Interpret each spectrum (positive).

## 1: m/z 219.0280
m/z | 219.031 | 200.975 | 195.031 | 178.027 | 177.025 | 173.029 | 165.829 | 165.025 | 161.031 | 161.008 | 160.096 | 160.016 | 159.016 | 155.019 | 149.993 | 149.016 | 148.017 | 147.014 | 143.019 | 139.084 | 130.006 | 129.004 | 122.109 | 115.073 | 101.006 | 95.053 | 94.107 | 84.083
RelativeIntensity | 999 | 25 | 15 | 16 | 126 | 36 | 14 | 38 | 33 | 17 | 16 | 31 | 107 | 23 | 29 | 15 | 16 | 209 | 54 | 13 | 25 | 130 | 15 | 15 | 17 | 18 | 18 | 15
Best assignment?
Likely inorganic or metal-containing ion. A better scan would help confirm this. Observed at 0.3 min.

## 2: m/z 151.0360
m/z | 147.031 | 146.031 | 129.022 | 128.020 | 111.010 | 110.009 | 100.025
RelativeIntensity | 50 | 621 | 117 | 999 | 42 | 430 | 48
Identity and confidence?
Likely magnesium adduct ion: MgC5H7N2O2+. Observed at 0.3 min.

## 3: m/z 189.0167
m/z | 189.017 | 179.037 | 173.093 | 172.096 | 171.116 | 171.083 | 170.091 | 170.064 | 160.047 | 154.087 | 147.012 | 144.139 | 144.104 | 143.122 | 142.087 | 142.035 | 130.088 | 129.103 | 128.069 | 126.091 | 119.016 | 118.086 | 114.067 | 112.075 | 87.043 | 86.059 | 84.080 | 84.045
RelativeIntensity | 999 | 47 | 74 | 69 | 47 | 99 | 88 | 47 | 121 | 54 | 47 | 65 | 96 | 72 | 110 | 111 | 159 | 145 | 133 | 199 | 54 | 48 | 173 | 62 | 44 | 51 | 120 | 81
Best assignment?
By mass alone: 84.045 C4H6NO+. Observed at 0.3 min.

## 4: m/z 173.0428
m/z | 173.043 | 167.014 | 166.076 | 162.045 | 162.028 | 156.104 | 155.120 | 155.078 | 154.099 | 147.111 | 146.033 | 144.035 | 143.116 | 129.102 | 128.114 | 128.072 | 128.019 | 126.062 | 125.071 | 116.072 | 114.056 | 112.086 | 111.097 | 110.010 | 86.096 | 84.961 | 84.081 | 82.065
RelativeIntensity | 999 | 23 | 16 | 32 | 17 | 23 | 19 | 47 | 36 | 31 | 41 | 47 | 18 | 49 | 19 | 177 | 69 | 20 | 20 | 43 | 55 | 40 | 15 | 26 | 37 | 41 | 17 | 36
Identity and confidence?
Mass differences fit HCN to 146.033. Observed at 0.3 min.

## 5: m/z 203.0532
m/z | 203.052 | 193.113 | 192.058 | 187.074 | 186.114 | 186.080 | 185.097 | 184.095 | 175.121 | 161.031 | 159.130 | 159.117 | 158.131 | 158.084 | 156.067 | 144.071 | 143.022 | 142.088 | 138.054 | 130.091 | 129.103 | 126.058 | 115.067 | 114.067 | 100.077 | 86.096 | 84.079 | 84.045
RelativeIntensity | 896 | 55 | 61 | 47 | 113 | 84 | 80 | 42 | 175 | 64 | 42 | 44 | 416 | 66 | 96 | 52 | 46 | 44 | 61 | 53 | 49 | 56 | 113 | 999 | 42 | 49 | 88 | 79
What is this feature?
Ion formula probably C6H12NaO6+. The call may need more than this one scan. Observed at 0.3 min.

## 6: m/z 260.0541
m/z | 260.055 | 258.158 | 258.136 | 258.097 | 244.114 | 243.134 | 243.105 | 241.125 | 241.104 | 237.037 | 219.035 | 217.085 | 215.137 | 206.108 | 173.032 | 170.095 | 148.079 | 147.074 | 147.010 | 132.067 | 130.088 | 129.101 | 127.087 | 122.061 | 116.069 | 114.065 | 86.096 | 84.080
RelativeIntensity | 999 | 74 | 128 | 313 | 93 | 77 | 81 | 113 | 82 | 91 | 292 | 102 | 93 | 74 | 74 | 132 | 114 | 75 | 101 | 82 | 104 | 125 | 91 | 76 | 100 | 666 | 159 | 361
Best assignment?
Ion formula probably C6H15NO8P+. A better scan would help confirm this. Observed at 0.3 min.

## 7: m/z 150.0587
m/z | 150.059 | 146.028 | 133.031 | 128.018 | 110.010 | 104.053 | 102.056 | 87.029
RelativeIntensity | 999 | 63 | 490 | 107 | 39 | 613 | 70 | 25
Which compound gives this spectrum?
Likely Methionine, CSCCC(N)C(=O)O (C5H11NO2S, [M+H]+). Class: Carboxylic acids and derivatives. A better scan would help confirm this. Observed at 0.3 min.
Fragment ions: 102.056: C4H8NO2+; 104.053: C4H10NS+; 133.031: C5H9O2S+; 150.059: C5H12NO2S+ (precursor)
Ranked candidates for C5H11NO2S [M+H]+: 85% Methionine, CSCCC(N)C(=O)O; 15% other

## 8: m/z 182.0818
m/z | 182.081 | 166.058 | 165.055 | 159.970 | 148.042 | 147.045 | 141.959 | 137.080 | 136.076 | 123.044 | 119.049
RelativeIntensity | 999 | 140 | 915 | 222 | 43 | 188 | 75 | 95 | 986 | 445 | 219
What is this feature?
Likely Tyrosine, NC(Cc1ccc(O)cc1)C(=O)O (C9H11NO3, [M+H]+). Class: Carboxylic acids and derivatives. Observed at 0.4 min.
Fragment ions: 119.049: C8H7O+; 123.044: C7H7O2+; 136.076: C8H10NO+ tyrosine immonium; 147.045: C9H7O2+; 165.055: C9H9O3+; 182.081: C9H12NO3+ (precursor)
Ranked candidates for C9H11NO3 [M+H]+: 87% Tyrosine, NC(Cc1ccc(O)cc1)C(=O)O; 13% other

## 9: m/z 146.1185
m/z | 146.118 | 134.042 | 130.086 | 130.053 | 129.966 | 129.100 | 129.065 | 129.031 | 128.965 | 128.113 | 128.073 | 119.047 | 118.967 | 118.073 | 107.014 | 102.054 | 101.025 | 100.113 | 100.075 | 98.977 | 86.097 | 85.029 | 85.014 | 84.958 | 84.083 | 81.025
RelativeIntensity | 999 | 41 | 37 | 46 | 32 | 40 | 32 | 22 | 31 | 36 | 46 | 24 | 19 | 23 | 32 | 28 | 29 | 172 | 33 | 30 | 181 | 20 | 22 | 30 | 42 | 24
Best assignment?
Ion formula probably C7H16NO2+. Observed at 0.4 min.

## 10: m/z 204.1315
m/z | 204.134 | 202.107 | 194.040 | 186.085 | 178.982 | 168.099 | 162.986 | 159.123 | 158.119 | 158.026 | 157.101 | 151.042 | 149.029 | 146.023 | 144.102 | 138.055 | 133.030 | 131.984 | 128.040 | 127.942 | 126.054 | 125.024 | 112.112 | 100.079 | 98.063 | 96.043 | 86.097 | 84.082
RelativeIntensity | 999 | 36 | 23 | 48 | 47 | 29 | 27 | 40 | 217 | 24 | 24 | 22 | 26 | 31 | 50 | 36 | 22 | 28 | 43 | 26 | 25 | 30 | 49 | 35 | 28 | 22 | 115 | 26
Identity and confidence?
Not annotated. Observed at 0.4 min.

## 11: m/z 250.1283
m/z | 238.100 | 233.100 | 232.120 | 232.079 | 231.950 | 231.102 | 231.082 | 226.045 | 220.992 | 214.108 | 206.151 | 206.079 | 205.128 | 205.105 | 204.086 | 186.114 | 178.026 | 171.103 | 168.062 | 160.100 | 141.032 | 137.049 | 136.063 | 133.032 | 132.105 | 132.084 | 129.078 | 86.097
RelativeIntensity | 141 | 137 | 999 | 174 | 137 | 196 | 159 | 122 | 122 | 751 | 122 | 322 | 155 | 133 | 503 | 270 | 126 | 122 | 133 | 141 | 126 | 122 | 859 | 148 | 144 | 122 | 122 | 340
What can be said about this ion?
Ion formula probably C10H20NO6+. A better scan would help confirm this. Observed at 0.4 min.

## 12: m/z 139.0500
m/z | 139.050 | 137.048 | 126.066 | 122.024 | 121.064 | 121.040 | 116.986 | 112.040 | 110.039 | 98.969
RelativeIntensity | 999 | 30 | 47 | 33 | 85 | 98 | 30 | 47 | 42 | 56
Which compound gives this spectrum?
Ion C6H7N2O2+, likely [M+H]+ of C6H6N2O2; structure open. Observed at 0.4 min.

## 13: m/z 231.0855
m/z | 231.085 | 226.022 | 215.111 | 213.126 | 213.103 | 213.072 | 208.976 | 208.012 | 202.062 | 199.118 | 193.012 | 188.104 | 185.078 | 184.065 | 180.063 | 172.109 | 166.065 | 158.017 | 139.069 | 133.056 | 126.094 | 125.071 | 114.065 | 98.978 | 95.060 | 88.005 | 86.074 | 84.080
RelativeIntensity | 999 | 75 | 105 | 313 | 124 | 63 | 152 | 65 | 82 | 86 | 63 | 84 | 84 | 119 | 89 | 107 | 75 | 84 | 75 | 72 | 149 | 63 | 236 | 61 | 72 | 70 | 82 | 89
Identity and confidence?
By mass alone: 95.060 C5H7N2+, 84.080 C5H10N+. Observed at 0.4 min.

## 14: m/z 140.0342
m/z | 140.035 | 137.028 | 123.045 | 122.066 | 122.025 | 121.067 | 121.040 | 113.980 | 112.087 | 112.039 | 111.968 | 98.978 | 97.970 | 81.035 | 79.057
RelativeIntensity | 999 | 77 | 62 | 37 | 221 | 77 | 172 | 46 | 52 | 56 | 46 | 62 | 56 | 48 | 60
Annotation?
Ion C6H6NO3+, likely [M+H]+ of C6H5NO3; structure open. Observed at 0.4 min.

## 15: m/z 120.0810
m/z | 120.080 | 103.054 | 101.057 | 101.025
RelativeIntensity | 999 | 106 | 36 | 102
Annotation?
Ion formula C8H10N+; adduct and structure open. Observed at 0.5 min.

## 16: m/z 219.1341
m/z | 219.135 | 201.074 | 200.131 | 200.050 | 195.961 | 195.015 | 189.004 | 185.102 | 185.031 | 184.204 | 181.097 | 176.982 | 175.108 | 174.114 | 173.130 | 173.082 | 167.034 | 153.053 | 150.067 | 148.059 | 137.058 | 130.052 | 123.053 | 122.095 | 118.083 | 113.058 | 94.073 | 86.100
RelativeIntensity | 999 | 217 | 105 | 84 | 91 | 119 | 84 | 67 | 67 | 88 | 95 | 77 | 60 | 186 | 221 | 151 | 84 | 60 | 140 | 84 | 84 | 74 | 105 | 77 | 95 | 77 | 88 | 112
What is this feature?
Ion formula probably C9H19N2O4+. Observed at 0.6 min.

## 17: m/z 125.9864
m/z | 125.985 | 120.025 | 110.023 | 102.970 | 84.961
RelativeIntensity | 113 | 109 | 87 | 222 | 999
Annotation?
Ion formula probably C3H6Cl2N+. A better scan would help confirm this. Observed at 0.6 min.
Fragment ions: 84.961: CH3Cl2+

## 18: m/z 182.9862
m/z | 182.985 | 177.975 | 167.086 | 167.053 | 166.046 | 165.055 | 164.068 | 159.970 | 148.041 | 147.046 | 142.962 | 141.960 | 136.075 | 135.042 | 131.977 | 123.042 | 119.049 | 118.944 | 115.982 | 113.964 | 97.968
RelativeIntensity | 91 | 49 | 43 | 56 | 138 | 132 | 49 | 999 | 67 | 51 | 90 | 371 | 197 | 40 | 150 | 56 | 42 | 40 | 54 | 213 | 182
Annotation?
Likely inorganic or metal-containing ion. Observed at 0.7 min.

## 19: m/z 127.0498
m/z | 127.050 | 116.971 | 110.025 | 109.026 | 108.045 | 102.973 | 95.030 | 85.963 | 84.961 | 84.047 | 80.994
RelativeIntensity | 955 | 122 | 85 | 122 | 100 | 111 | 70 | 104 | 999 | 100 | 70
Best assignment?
Ion formula C5H7N2O2+; adduct and structure open. A better scan would help confirm this. Much of the strong signal is not assigned to this ion. Observed at 0.7 min.

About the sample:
Sample origin: Mus musculus
Acquired on: maXis
Health: FVB, CD8ko
Antibiotics: none
Time: 2-4 months
Method: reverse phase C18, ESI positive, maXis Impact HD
Strain: FVB
Treatment: normal chow diet
Genotype: Cd8a knockout
Material: feces
Extract: ethanol-water (9:1)
Project: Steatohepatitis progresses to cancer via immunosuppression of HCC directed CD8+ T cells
